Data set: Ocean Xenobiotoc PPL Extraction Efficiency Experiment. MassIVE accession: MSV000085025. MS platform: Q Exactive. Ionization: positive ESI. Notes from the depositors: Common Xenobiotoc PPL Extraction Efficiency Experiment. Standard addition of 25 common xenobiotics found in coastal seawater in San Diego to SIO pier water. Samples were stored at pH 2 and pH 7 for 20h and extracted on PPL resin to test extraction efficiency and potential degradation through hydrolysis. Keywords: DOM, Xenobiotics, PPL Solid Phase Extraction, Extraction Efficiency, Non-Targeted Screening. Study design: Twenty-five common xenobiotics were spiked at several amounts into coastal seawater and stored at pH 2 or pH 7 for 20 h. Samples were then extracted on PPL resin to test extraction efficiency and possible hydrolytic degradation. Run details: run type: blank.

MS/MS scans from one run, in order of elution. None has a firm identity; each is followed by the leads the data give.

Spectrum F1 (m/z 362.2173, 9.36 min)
- Strong (over 20%): 83.0861 [C6H11+] 85.0655 [C5H9O+] 93.0702 [C7H9+] 97.0653 [C6H9O+] 97.1016 [C7H13+] 99.0445 [C5H7O2+] 101.0602 [C5H9O2+] 111.0807 [C7H11O+] 113.0600 [C6H9O2+] 123.0804 125.0963 [C8H13O+] 141.0910 [C8H13O2+] 171.1018 [C9H15O3+] 189.1121 [C9H17O4+]
Annotation: Ion formula probably C17H32NO7+.
Chance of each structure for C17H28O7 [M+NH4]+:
20% Monic acid A, CC(=CC(=O)O)CC1OCC(CC2OC2C(C)C(C)O)C(O)C1O
15% CC(=CC(=O)O)C(O)C1OCC(CC=CC(C)C(C)O)C(O)C1O
4% C=C(C)C(O)(C1COC(C)(C)O1)C(OC(C)=O)C1COC(C)(C)O1
61% none of these

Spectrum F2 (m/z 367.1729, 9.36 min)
- Strong (over 20%): 95.0860 [C7H11+] 97.0656 [C6H9O+] 107.0858 [C8H11+] 109.0646 [C7H9O+] 109.1018 [C8H13+] 121.0630 [C6H10NaO+] 121.1016 [C9H13+] 123.0420 [C5H8NaO2+] 123.0805 137.0575 [C6H10NaO2+] 137.0964 [C9H13O+] 169.0862 [C9H13O3+] 237.1099 [C11H18NaO4+]
- Weak (up to 20%): 349.2386
Annotation: Ion C17H28NaO7+, likely [M+Na]+ of C17H28O7; structure open.

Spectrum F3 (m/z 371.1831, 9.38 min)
- Strong (over 20%): 95.0860 [C7H11+] 97.0653 [C6H9O+] 121.1015 [C9H13+] 123.0808 137.0961 [C9H13O+] 155.1068 [C9H15O2+]
- Weak (up to 20%): 107.0859 [C8H11+] 109.1014 [C8H13+] 119.0858 [C9H11+] 141.0910 [C8H13O2+] 159.1167 [C12H15+] 197.1171 [C11H17O3+] 294.0529 299.1639
Annotation: Ion C20H28NaO5+, likely [M+Na]+ of C20H28O5; structure open.

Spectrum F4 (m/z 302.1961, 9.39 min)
- Strong (over 20%): 84.0450 [C4H6NO+] 102.0554 [C4H8NO2+] 158.1177 [C8H16NO2+] 228.1232 [C11H18NO4+ (loss of C4H10O)] 267.1953
- Weak (up to 20%): 100.0397 [C4H6NO2+] 120.0658 126.0552 [C6H8NO2+] 151.1125 [C10H15O+] 154.0498 [C7H8NO3+] 156.1019 [C8H14NO2+] 172.0609 249.1848 274.2014 [C14H28NO4+ (loss of CO)]
Annotation: Ion C15H28NO5+, likely [M+H]+ of C15H27NO5; structure open.

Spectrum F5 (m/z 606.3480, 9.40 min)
- Strong (over 20%): 83.0861 [C6H11+] 97.1016 [C7H13+] 125.0963 [C8H13O+] 171.1016 [C9H15O3+] 189.1121 [C9H17O4+] 213.1120 [C11H17O4+] 227.1276 [C12H19O4+] 383.2070 [C20H31O7+] 397.2234 [C21H33O7+] 401.2168 [C20H33O8+] 415.2333 [C21H35O8+] 553.3016 [C29H45O10+ (loss of 2 H2O + NH3)] 571.3096
- Weak (up to 20%): 175.0963 [C8H15O4+]
Annotation: Ion formula probably C29H52NO12+.

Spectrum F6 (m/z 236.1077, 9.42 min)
- Strong (over 20%): 89.0603 107.0707
- Weak (up to 20%): 77.9238 99.0446 109.0659 [C7H9O+] 138.0996 144.9027 176.1156 180.0739 195.0873 195.1214 233.9536 236.1101 [C11H19NNaOS+ (precursor)]
Annotation: Likely Octhilinone, CCCCCCCCn1sccc1=O (C11H19NOS, [M+Na]+). This ion alone may not settle the call.

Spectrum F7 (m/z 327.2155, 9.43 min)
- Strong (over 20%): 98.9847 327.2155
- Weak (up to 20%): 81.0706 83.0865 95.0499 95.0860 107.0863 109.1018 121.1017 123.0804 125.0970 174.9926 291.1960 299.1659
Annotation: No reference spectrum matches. Formula: undetermined. Low-mass fragments fit 125.0970 C8H13O+, 121.1017 C9H13+, 109.1018 C8H13+, 107.0863 C8H11+, 95.0860 C7H11+, 95.0499 C6H7O+, 81.0706 C6H9+.

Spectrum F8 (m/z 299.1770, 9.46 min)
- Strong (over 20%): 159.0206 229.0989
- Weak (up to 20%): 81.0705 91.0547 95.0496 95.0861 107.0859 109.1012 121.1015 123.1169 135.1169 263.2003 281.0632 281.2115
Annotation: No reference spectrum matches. Formula candidates: C16H28O3P+ 0.46. Low-mass fragments fit 95.0496 C6H7O+.

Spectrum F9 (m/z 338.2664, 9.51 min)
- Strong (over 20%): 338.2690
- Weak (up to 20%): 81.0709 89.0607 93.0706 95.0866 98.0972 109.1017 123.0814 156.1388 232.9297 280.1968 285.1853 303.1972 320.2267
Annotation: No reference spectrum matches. Formula: undetermined. Low-mass fragments fit 156.1388 C9H18NO+, 109.1017 C8H13+, 98.0972 C6H12N+, 93.0706 C7H9+.

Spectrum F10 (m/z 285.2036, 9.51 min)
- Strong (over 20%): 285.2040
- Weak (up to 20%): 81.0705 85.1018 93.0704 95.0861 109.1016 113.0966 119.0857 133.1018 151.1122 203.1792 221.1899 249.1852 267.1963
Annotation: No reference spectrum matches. Formula: undetermined. Low-mass fragments fit 85.1018 C6H13+, 81.0705 C6H9+.

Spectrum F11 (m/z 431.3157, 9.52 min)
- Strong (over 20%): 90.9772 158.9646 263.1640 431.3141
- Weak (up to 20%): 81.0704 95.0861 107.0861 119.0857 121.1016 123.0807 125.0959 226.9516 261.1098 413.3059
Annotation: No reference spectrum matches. Formula: undetermined. Mass differences fit H2O to 413.3059. Low-mass fragments fit 121.1016 C9H13+, 119.0857 C9H11+, 107.0861 C8H11+, 95.0861 C7H11+, 81.0704 C6H9+.

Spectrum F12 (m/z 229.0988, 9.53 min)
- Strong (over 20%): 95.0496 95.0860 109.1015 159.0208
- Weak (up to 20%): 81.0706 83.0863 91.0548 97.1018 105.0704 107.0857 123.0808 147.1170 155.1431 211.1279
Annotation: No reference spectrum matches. Formula candidates: C12H18ClO2+ 0.14. Low-mass fragments fit 147.1170 C11H15+, 109.1015 C8H13+, 107.0857 C8H11+, 105.0704 C8H9+, 97.1018 C7H13+, 95.0860 C7H11+, 95.0496 C6H7O+, 91.0548 C7H7+, 83.0863 C6H11+, 81.0706 C6H9+.

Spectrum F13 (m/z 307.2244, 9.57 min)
- Strong (over 20%): 249.1826 [C14H26NaO2+ (loss of C3H6O)] 307.2249 [C17H32NaO3+ (precursor)]
- Weak (up to 20%): 81.0706 [C6H9+] 85.0654 [C5H9O+] 89.0604 95.0861 [C7H11+] 107.0860 [C8H11+] 109.1018 [C8H13+] 121.1017 [C9H13+] 123.0808 135.1170 271.2077 289.1797 289.2167
Annotation: Ion formula probably C17H32NaO3+.
Chance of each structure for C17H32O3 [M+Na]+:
7% 2-tetradecyloxirane-2-carboxylic acid, CCCCCCCCCCCCCCC1(C(=O)O)CO1
4% C=CC(C)(O)CC1OC(C)(C)OC1CCCCCCC
89% none of these

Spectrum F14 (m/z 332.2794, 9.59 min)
- Strong (over 20%): 95.0861 [C7H11+] 107.0860 [C8H11+] 109.1016 [C8H13+] 121.1015 [C9H13+] 135.1170 [C10H15+] 153.1275 [C10H17O+] 191.1795
- Weak (up to 20%): 81.0706 [C6H9+] 83.0862 [C6H11+] 93.0704 [C7H9+] 97.0653 [C6H9O+] 119.0857 [C9H11+] 149.1326 [C11H17+] 209.1901
Annotation: Ion C18H38NO4+, likely [M+NH4]+ of C18H34O4; structure open.
Chance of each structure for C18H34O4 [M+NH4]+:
29% CC(C)CC(C)(C#CC(C)(CC(C)C)OCCO)OCCO
71% none of these

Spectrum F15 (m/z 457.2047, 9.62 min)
- Strong (over 20%): 121.0627 [C6H10NaO+] 123.0418 [C5H8NaO2+] 137.0574 [C6H10NaO2+] 179.0686 [C8H12NaO3+] 197.0786 [C8H14NaO4+] 285.2428 [C17H33O3+]
- Weak (up to 20%): 95.0864 [C7H11+] 109.1020 [C8H13+] 113.0604 [C6H9O2+] 119.0863 [C9H11+] 123.0813 164.0812 165.0533 [C7H10NaO3+] 193.0842 [C9H14NaO3+]
Annotation: Ion C20H34NaO10+, likely [M+Na]+ of C20H34O10; structure open.

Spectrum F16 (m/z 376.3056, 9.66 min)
- Strong (over 20%): 89.0603 95.0861 [C7H11+] 107.0859 [C8H11+] 109.1015 [C8H13+] 121.1015 [C9H13+] 135.1169 [C10H15+] 151.0966 [C6H15O4+] 191.1794 [C14H23+]
- Weak (up to 20%): 83.0861 [C6H11+] 93.0704 [C7H9+] 149.1326 [C11H17+] 153.1275 [C10H17O+] 197.0812 335.2190
Annotation: Ion C20H42NO5+, likely [M+NH4]+ of C20H38O5; structure open.

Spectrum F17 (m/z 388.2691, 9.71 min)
- Strong (over 20%): 87.0446 [C4H7O2+] 89.0603 [C4H9O2+] 103.0758 [C5H11O2+] 119.0495 [C8H7O+] 121.0862 [C5H13O3+] 123.0806 131.0704 [C6H11O3+] 133.0860 [C6H13O3+] 141.0910 [C8H13O2+] 207.1229 [C9H19O5+]
- Weak (up to 20%): 97.0654 [C6H9O+] 111.0810 [C7H11O+] 120.0531 199.1331 [C11H19O3+]
Annotation: Ion formula probably C20H38NO6+.

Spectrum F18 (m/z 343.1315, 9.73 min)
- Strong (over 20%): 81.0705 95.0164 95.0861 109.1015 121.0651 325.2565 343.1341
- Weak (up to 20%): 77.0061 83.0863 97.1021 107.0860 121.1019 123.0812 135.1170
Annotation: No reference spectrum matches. Formula: undetermined. Low-mass fragments fit 135.1170 C10H15+, 121.1019 C9H13+, 121.0651 C8H9O+, 109.1015 C8H13+, 107.0860 C8H11+, 97.1021 C7H13+, 95.0861 C7H11+, 83.0863 C6H11+, 81.0705 C6H9+.

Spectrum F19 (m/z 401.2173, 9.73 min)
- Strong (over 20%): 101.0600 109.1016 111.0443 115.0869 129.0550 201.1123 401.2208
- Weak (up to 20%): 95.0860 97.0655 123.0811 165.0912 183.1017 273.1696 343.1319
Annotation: Possibly a dimer of the ion at 201.1123. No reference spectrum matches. Formula: undetermined. Low-mass fragments fit 129.0550 C6H9O3+, 115.0869 C5H11N2O+, 111.0443 C6H7O2+, 109.1016 C8H13+, 101.0600 C5H9O2+, 97.0655 C6H9O+, 95.0860 C7H11+.

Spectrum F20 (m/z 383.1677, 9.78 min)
- Strong (over 20%): 121.0627 [C6H10NaO+] 123.0419 [C5H8NaO2+] 135.0787 [C7H12NaO+] 137.0574 [C6H10NaO2+] 173.0963 [C12H13O+] 234.1125
- Weak (up to 20%): 95.0862 [C7H11+] 107.0857 [C8H11+] 109.1015 [C8H13+] 123.0807 164.0810 179.0679 [C8H12NaO3+] 253.1051 [C11H18NaO5+] 383.1622
Annotation: Ion C17H28NaO8+, likely [M+Na]+ of C17H28O8; structure open.

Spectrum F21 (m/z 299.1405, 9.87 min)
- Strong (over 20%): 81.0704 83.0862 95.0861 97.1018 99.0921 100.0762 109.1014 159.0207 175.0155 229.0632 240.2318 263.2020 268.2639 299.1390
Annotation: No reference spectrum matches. Formula: undetermined. Low-mass fragments fit 109.1014 C8H13+, 100.0762 C5H10NO+, 99.0921 C5H11N2+, 97.1018 C7H13+, 95.0861 C7H11+, 83.0862 C6H11+, 81.0704 C6H9+.

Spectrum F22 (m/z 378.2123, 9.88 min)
- Strong (over 20%): 83.0499 [C5H7O+] 85.0654 [C5H9O+] 95.0861 [C7H11+] 97.0653 [C6H9O+] 99.0445 [C5H7O2+] 101.0602 [C5H9O2+] 113.0601 [C6H9O2+] 115.0758 [C6H11O2+] 123.0807 131.0705 [C6H11O3+] 141.0911 [C8H13O2+] 142.0990 337.1044 378.2138 [C17H32NO8+ (precursor)]
Annotation: Ion formula probably C17H32NO8+.
Chance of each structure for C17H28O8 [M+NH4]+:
23% C(OCC(COCC1CO1)(COCC1CO1)COCC1CO1)C1CO1
77% none of these

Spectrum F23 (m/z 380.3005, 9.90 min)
- Strong (over 20%): 89.0602 [C4H9O2+] 115.0757 [C6H11O2+] 115.1121 [C7H15O+] 145.1227 [C8H17O2+] 171.1380 [C10H19O2+] 173.1535 [C10H21O2+]
- Weak (up to 20%): 87.0448 [C4H7O2+] 95.0862 [C7H11+] 97.0656 [C6H9O+] 109.1014 [C8H13+] 117.0916 [C6H13O2+] 151.0972 [C6H15O4+] 151.1112 339.1954
Annotation: Ion C19H42NO6+, likely [M+NH4]+ of C19H38O6; structure open.

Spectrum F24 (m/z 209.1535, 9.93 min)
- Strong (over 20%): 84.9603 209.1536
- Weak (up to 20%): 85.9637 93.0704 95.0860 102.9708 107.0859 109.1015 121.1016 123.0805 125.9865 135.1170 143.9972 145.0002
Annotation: The ion is C13H21O2+. A better scan would help confirm this.

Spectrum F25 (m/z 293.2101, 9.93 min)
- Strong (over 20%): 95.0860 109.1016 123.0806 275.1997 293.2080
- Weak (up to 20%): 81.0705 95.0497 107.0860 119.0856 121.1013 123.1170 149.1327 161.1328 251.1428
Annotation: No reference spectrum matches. Formula: undetermined. Mass differences fit H2O to 275.1997. Low-mass fragments fit 161.1328 C12H17+, 149.1327 C11H17+, 123.1170 C9H15+, 121.1013 C9H13+, 119.0856 C9H11+, 109.1016 C8H13+, 107.0860 C8H11+, 95.0860 C7H11+, 95.0497 C6H7O+, 81.0705 C6H9+.

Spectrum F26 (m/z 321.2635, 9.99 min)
- Strong (over 20%): 89.0603 133.0860 195.1228 [C8H19O5+]
- Weak (up to 20%): 85.1019 [C6H13+] 95.0860 [C7H11+] 107.0707 [C4H11O3+] 107.0859 [C8H11+] 109.1017 [C8H13+] 121.1015 [C9H13+] 123.0804 123.1167 [C9H15+] 151.0968 [C6H15O4+] 177.1125 303.2318
Annotation: [M+H]+ of C17H36O5; a weak lead is 2-[2-[2-(2-nonoxyethoxy)ethoxy]ethoxy]ethanol, CCCCCCCCCOCCOCCOCCOCCO or something close to it.
Chance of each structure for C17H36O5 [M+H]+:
20% 2-[2-[2-(2-nonoxyethoxy)ethoxy]ethoxy]ethanol, CCCCCCCCCOCCOCCOCCOCCO
80% none of these

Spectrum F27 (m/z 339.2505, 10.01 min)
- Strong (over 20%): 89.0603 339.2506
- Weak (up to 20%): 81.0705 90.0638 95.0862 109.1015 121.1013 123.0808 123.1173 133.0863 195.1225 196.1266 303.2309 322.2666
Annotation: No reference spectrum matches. Formula: undetermined. Mass differences fit 2 H2O to 303.2309. Low-mass fragments fit 133.0863 C6H13O3+, 123.1173 C9H15+, 121.1013 C9H13+, 109.1015 C8H13+, 95.0862 C7H11+, 89.0603 C4H9O2+, 81.0705 C6H9+.

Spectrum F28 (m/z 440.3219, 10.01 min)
- Strong (over 20%): 89.0603 [C4H9O2+] 103.0394 [C4H7O3+] 115.1120 [C7H15O+] 117.0913 [C6H13O2+] 173.1537 [C10H21O2+]
- Weak (up to 20%): 85.1018 [C6H13+] 101.0966 [C6H13O+] 103.0757 [C5H11O2+] 133.0861 [C6H13O3+] 147.1018 [C7H15O3+] 175.1331 [C9H19O3+] 196.1697 [C12H22NO+] 358.1505 423.3355
Annotation: [M+NH4]+ of C21H42O8; a weak lead is CCCCCCCCCOCCOCCOCCOCCOCCOCC(=O)O or something close to it.
Chance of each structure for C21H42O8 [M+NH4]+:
43% CCCCCCCCCOCCOCCOCCOCCOCCOCC(=O)O
57% none of these

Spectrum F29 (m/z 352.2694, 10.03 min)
- Strong (over 20%): 85.1018 [C6H13+] 87.0446 [C4H7O2+] 89.0602 [C4H9O2+] 103.0394 [C4H7O3+] 103.0759 [C5H11O2+] 133.0860 [C6H13O3+] 163.0966 [C7H15O4+] 195.1232 [C8H19O5+] 335.2792
- Weak (up to 20%): 95.0861 [C7H11+] 109.1015 [C8H13+] 147.1020 [C7H15O3+] 209.1024 [C8H17O6+] 317.2104
Annotation: Ion formula probably C17H38NO6+.
